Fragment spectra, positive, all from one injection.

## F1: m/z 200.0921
60.0451 | 100 <C2H6NO+ loss of C7H8O3>,
60.0815 | 19 <C3H10N+ loss of C6H4O4>,
70.0657 | 19 <C4H8N+ loss of C5H6O4>,
72.0813 | 18 <C4H10N+ loss of C5H4O4>,
84.0812 | 27 <C5H10N+ loss of C4H4O4>,
86.0969 | 23 <C5H12N+ loss of C4H2O4>,
98.0603 | 20 <C5H8NO+ loss of C4H6O3>,
112.1123 | 87 <C7H14N+ loss of C2O4>,
129.1386 | 70,
156.1382 | 23
Annotation?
Best ion formula, uncertain: C9H14NO4+. Eluted at 0.9 min.

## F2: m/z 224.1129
74.0606 | 15 <C3H8NO+ loss of C5H10O5>,
84.0812 | 11 <C5H10N+ loss of C3H8O6>,
86.0604 | 17 <C4H8NO+ loss of C4H10O5>,
104.1072 | 100 <C5H14NO+ loss of C3H4O5>,
105.1105 | 83,
112.0506 | 25,
137.0457 | 36 <C4H9O5+ loss of C4H9NO>,
188.0916 | 16 <C8H14NO4+ loss of 2 H2O>,
206.1019 | 35 <C8H16NO5+ loss of H2O>,
222.1331 | 15
Best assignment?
Best ion formula, uncertain: C8H18NO6+. Eluted at 0.4 min.

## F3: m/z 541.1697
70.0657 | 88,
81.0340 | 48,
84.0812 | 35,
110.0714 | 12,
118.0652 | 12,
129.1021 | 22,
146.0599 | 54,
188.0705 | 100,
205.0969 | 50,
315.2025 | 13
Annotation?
Fragments with one fitting formula: 118.0652 C8H8N+, 110.0714 C5H8N3+, 84.0812 C5H10N+, 81.0340 C5H5O+, 70.0657 C4H8N+. Formula: undetermined. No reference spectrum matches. Eluted at 0.8 min.

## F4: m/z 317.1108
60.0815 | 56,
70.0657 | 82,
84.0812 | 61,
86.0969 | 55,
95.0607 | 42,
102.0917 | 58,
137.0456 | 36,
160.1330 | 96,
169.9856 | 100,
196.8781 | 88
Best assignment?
Fragments with one fitting formula: 102.0917 C5H12NO+, 95.0607 C5H7N2+, 86.0969 C5H12N+, 84.0812 C5H10N+, 70.0657 C4H8N+, 60.0815 C3H10N+. Formula: undetermined. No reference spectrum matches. Eluted at 0.3 min.

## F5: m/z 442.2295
70.0657 | 100 <C4H8N+>,
84.0448 | 31 <C4H6NO+>,
84.0812 | 18 <C5H10N+>,
101.0712 | 32 <C4H9N2O+>,
115.0868 | 9 <C5H11N2O+>,
116.0707 | 13 <C5H10NO2+>,
152.0567 | 8 <C5H6N5O+>,
226.1183 | 18 <C10H16N3O3+>,
227.1023 | 12 <C10H15N2O4+>,
442.2273 | 23 <C19H32N5O7+ precursor>
What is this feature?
Ion C19H32N5O7+, likely [M+H]+ of C19H31N5O7; structure open. Eluted at 1.2 min.

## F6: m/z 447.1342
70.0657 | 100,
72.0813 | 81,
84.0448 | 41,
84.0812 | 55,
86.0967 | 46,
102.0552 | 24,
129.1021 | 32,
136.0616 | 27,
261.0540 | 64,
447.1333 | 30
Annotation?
Fragments with one fitting formula: 102.0552 C4H8NO2+, 86.0967 C5H12N+, 84.0812 C5H10N+, 84.0448 C4H6NO+, 72.0813 C4H10N+, 70.0657 C4H8N+. Ranked ion formulas (unconfirmed): C20H23N4O6S+ (88% of fragment height). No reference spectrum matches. Eluted at 1.3 min.

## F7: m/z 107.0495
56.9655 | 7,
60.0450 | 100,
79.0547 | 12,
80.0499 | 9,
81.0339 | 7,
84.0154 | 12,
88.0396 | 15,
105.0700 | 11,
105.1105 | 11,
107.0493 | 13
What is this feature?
Best ion formula, uncertain: C7H7O+. May be an in-source fragment. Some main peaks are unassigned, so the spectrum may be mixed. Eluted at 1.2 min.

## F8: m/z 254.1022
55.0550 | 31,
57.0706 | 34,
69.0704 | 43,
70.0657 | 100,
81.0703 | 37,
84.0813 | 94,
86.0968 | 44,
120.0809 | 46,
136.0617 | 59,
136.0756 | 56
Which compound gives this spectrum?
Fragments with one fitting formula: 120.0809 C8H10N+, 86.0968 C5H12N+, 84.0813 C5H10N+, 81.0703 C6H9+, 70.0657 C4H8N+, 69.0704 C5H9+, 57.0706 C4H9+, 55.0550 C4H7+. Formula: undetermined. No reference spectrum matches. Eluted at 1.6 min.

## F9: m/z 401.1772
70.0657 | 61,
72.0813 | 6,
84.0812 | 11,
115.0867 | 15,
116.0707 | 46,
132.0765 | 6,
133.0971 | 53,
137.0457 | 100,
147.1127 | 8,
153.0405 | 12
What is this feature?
Fragments with one fitting formula: 147.1127 C6H15N2O2+, 133.0971 C5H13N2O2+, 116.0707 C5H10NO2+, 115.0867 C5H11N2O+, 84.0812 C5H10N+, 72.0813 C4H10N+, 70.0657 C4H8N+. Ranked ion formulas (unconfirmed): C15H25N6O7+ (89% of fragment height); C15H33N2O6S2+ (92% of fragment height). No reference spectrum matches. Eluted at 0.5 min.

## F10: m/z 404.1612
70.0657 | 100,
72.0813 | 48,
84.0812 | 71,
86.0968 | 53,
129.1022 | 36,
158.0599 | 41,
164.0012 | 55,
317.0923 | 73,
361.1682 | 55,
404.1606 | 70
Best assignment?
Fragments with one fitting formula: 86.0968 C5H12N+, 84.0812 C5H10N+, 72.0813 C4H10N+, 70.0657 C4H8N+. Formula: undetermined. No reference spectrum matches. Eluted at 0.7 min.

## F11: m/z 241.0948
60.0814 | 27 <C3H10N+ loss of C6H8KNO3>,
70.0657 | 7 <C4H8N+ loss of C5H10KNO3>,
104.1072 | 100 <C5H14NO+ loss of C4H4KNO2>,
107.0605 | 22 <C6H7N2+ loss of C3H11KO3>,
120.9663 | 8,
126.0661 | 8,
134.0712 | 42,
180.0765 | 36,
239.1500 | 44,
241.0925 | 11
What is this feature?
Best ion formula, uncertain: C9H18KN2O3+. This ion alone may not settle the call. Eluted at 0.3 min.

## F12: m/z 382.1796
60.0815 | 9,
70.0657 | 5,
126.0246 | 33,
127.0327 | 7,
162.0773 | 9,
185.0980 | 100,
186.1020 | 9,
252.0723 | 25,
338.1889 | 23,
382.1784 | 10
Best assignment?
Likely metal adduct ion. Eluted at 0.9 min.

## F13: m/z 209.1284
70.0657 | 35 <C4H8N+ loss of C7H9NO2>,
84.0813 | 40 <C5H10N+ loss of C6H7NO2>,
120.0806 | 34 <C8H10N+ loss of C3H7NO2>,
149.1068 | 36 <C9H13N2+ loss of C2H4O2>,
162.0548 | 100,
162.0910 | 27 <C10H12NO+ loss of CH5NO>,
190.0756 | 39,
191.0794 | 39,
191.1179 | 26 <C11H15N2O+ loss of H2O>,
209.1285 | 76 <C11H17N2O2+ precursor>
What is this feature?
Best ion formula, uncertain: C11H17N2O2+. Eluted at 1.1 min.

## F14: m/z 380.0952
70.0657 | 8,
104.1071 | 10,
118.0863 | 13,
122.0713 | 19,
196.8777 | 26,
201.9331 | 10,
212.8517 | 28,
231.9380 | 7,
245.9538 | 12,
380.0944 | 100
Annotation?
Fragments with one fitting formula: 122.0713 C6H8N3+, 118.0863 C5H12NO2+, 104.1071 C5H14NO+, 70.0657 C4H8N+. Formula: undetermined. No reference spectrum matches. Eluted at 0.3 min.

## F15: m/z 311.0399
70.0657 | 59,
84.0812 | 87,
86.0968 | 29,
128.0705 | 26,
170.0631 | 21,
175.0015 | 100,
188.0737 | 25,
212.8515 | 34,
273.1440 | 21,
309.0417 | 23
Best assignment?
Fragments with one fitting formula: 86.0968 C5H12N+, 84.0812 C5H10N+, 70.0657 C4H8N+. Formula: undetermined. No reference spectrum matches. Eluted at 0.4 min.

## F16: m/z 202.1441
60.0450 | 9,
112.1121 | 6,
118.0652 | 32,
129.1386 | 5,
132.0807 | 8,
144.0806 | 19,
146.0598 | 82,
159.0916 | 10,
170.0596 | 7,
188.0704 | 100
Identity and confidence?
Fragments with one fitting formula: 112.1121 C7H14N+, 60.0450 C2H6NO+. Formula: undetermined. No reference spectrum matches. Eluted at 0.8 min.

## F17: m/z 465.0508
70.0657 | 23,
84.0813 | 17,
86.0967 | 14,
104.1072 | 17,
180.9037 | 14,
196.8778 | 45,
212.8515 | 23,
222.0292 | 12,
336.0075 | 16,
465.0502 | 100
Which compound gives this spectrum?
Fragments with one fitting formula: 104.1072 C5H14NO+, 86.0967 C5H12N+, 84.0813 C5H10N+, 70.0657 C4H8N+. Formula: undetermined. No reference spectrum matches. Eluted at 0.4 min.

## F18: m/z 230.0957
60.0814 | 8 <C3H10N+ loss of C6H6N2O2S>,
69.0705 | 11 <C5H9+ loss of C4H7N3O2S>,
70.0657 | 63 <C4H8N+ loss of C5H8N2O2S>,
84.0812 | 8 <C5H10N+ loss of C4H6N2O2S>,
85.0288 | 9 <C4H5O2+ loss of C5H11N3S>,
86.0968 | 91 <C5H12N+ loss of C4H4N2O2S>,
116.0707 | 100 <C5H10NO2+ loss of C4H6N2S>,
127.0324 | 24 <C5H7N2S+ loss of C4H9NO2>,
186.1057 | 10 <C8H16N3S+ loss of CO2>,
230.0971 | 6 <C9H16N3O2S+ precursor>
Best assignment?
Best ion formula, uncertain: C9H16N3O2S+. Eluted at 1.2 min.

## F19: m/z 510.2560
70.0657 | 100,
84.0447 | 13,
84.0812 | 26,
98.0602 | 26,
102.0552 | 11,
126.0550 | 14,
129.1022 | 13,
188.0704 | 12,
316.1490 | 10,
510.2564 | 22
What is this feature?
Fragments with one fitting formula: 102.0552 C4H8NO2+, 98.0602 C5H8NO+, 84.0812 C5H10N+, 84.0447 C4H6NO+, 70.0657 C4H8N+. Formula: undetermined. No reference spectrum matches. Eluted at 1.2 min.

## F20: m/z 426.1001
70.0657 | 100 <C4H8N+>,
76.0220 | 51 <C2H6NS+>,
84.0448 | 44 <C4H6NO+>,
84.0812 | 32 <C5H10N+>,
127.0865 | 20 <C6H11N2O+>,
162.0217 | 22 <C5H8NO3S+>,
179.0482 | 51,
189.0326 | 25,
249.0535 | 21 <C8H13N2O5S+ loss of C6H11NO3S>,
308.0904 | 21 <C10H18N3O6S+ loss of C4H6O2S>
Annotation?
Ion C14H24N3O8S2+, likely [M+H]+ of C14H23N3O8S2; structure open. Eluted at 1.3 min.
Ranked candidates for C14H23N3O8S2 [M+H]+: 0.22 CSC(CC(=O)O)SCC(NC(=O)CCC(N)C(=O)O)C(=O)NCC(=O)O (in silico) | 0.78 other

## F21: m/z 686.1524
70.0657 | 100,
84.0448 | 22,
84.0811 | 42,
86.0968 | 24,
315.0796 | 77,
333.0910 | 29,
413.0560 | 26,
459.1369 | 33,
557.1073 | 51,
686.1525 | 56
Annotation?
Fragments with one fitting formula: 86.0968 C5H12N+, 84.0811 C5H10N+, 84.0448 C4H6NO+, 70.0657 C4H8N+. Formula: undetermined. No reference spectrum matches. Eluted at 1.1 min.

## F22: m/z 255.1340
55.0549 | 28 <C4H7+>,
69.0705 | 37 <C5H9+ loss of C7H10N2O4>,
70.0657 | 68 <C4H8N+ loss of C8H11NO4>,
84.0812 | 76 <C5H10N+ loss of C7H9NO4>,
86.0968 | 31 <C5H12N+ loss of C7H7NO4>,
112.0506 | 100,
120.0808 | 32 <C8H10N+ loss of C4H9NO4>,
148.1118 | 56 <C10H14N+ loss of C2H5NO4>,
175.1229 | 30 <C11H15N2+ loss of CH4O4>,
255.1353 | 31 <C12H19N2O4+ precursor>
What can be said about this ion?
Best ion formula, uncertain: C12H19N2O4+. This ion alone may not settle the call. Eluted at 1.0 min.

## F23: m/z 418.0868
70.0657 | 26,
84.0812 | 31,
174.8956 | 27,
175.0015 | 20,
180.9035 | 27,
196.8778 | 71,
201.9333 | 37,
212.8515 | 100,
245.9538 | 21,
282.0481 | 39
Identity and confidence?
Likely inorganic or metal-containing ion. Eluted at 0.3 min.

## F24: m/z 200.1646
70.0657 | 84 <C4H8N+ loss of C7H14O2>,
86.0968 | 68 <C5H12N+ loss of C6H10O2>,
88.0397 | 42 <C3H6NO2+ loss of C8H16>,
98.0967 | 44 <C6H12N+ loss of C5H10O2>,
98.9844 | 44,
154.0860 | 59,
154.1588 | 100 <C10H20N+ loss of CH2O2>,
156.1017 | 58 <C8H14NO2+ loss of C3H8>,
156.1380 | 67 <C9H18NO+ loss of C2H4O>,
200.1642 | 83 <C11H22NO2+ precursor>
What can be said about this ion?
Ion C11H22NO2+, likely [M+H]+ of C11H21NO2; structure open. Eluted at 0.5 min.

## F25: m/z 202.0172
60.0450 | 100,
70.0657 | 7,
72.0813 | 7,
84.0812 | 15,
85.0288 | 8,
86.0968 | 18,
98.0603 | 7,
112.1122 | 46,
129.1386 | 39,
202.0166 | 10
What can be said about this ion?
Fragments with one fitting formula: 98.0603 C5H8NO+, 85.0288 C4H5O2+, 60.0450 C2H6NO+. Formula: undetermined. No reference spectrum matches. Eluted at 1.5 min.

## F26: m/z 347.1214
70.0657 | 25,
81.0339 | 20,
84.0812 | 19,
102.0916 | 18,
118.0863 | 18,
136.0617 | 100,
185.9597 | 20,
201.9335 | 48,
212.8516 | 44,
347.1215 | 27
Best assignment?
Fragments with one fitting formula: 118.0863 C5H12NO2+, 102.0916 C5H12NO+, 84.0812 C5H10N+, 81.0339 C5H5O+, 70.0657 C4H8N+. Formula: undetermined. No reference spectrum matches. Eluted at 0.3 min.

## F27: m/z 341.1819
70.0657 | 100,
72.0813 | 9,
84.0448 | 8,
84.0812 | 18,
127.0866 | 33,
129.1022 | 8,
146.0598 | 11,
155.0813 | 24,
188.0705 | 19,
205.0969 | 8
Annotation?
Fragments with one fitting formula: 84.0812 C5H10N+, 84.0448 C4H6NO+, 72.0813 C4H10N+, 70.0657 C4H8N+. Ranked ion formulas (unconfirmed): C15H25N4O5+ (84% of fragment height). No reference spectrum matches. Eluted at 0.8 min.

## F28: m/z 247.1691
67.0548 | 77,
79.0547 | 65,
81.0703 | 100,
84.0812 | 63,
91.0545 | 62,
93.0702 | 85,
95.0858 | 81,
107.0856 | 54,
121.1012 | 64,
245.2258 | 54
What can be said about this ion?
Fragments with one fitting formula: 121.1012 C9H13+, 107.0856 C8H11+, 95.0858 C7H11+, 93.0702 C7H9+, 91.0545 C7H7+, 84.0812 C5H10N+, 81.0703 C6H9+, 79.0547 C6H7+, 67.0548 C5H7+. Formula: undetermined. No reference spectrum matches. Eluted at 0.2 min.

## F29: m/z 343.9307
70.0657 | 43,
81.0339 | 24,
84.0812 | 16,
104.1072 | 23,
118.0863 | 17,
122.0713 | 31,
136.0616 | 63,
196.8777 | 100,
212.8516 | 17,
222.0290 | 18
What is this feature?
Fragments with one fitting formula: 122.0713 C6H8N3+, 118.0863 C5H12NO2+, 104.1072 C5H14NO+, 84.0812 C5H10N+, 81.0339 C5H5O+, 70.0657 C4H8N+. Formula: undetermined. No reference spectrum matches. Eluted at 0.4 min.

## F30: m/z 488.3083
70.0657 | 79 <C4H8N+>,
72.0813 | 34 <C4H10N+>,
84.0448 | 25 <C4H6NO+>,
84.0812 | 78 <C5H10N+>,
86.0968 | 100 <C5H12N+>,
129.1023 | 44 <C6H13N2O+>,
130.0860 | 20 <C6H12NO2+>,
147.1126 | 29 <C6H15N2O2+>,
246.1809 | 26 <C11H24N3O3+>,
488.3088 | 57 <C22H42N5O7+ precursor>
Best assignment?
Best ion formula, uncertain: C22H42N5O7+. Likely class: Polypeptides. Eluted at 1.1 min.

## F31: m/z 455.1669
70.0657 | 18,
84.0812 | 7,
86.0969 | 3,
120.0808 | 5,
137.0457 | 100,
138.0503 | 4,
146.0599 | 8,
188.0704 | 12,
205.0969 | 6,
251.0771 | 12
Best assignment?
Fragments with one fitting formula: 84.0812 C5H10N+, 70.0657 C4H8N+. Formula: undetermined. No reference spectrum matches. Eluted at 0.7 min.

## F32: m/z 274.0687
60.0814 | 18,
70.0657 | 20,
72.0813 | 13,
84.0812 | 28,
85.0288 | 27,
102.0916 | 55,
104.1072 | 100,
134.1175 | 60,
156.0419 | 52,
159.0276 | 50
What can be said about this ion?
Fragments with one fitting formula: 134.1175 C6H16NO2+, 104.1072 C5H14NO+, 102.0916 C5H12NO+, 85.0288 C4H5O2+, 84.0812 C5H10N+, 72.0813 C4H10N+, 70.0657 C4H8N+, 60.0814 C3H10N+. Ranked ion formulas (unconfirmed): C7H17NO8P+ (77% of fragment height). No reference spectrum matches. Eluted at 0.4 min.

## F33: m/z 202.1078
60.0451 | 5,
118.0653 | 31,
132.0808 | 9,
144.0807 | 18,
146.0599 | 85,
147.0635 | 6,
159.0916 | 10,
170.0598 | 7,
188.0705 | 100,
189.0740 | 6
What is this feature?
Fragments with one fitting formula: 159.0916 C10H11N2+, 60.0451 C2H6NO+. Formula: undetermined. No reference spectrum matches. Eluted at 1.0 min.

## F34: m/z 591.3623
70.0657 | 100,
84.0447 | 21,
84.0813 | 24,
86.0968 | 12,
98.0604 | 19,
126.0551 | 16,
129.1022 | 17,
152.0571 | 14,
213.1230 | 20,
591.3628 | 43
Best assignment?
Fragments with one fitting formula: 126.0551 C6H8NO2+, 98.0604 C5H8NO+, 86.0968 C5H12N+, 84.0813 C5H10N+, 84.0447 C4H6NO+, 70.0657 C4H8N+. Formula: undetermined. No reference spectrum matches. Eluted at 1.0 min.

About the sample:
Sample origin: Mus musculus
MS platform: Q Exactive Plus
Preparation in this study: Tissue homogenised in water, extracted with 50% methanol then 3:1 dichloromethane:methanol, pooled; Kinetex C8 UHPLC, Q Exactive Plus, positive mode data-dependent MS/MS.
Health: acute Chagas disease
Method: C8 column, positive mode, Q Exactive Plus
Material: liver
Time: 17 days after infection
Treatment: infected, vehicle (water)
Strain: C3H/HeJ
Study: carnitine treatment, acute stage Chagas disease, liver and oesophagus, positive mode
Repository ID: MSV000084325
